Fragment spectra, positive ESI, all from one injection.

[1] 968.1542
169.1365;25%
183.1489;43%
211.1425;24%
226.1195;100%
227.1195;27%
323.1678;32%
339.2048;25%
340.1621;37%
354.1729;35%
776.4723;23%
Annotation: No annotation. RT = 5.4 min

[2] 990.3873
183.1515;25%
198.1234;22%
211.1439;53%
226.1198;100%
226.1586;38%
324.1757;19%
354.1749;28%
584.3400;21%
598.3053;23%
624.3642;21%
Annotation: No confident match or formula. RT = 5.5 min

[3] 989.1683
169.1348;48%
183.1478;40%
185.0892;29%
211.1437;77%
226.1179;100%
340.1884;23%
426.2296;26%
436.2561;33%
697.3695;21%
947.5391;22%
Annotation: Small ions: 169.1348 C9H17N2O+. RT = 5.7 min

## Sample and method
Source: Homo sapiens
Instrument: maXis
Clinical group: healthy
Method: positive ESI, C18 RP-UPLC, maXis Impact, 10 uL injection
Extract: methanol-water (4:1)
Material: breast milk
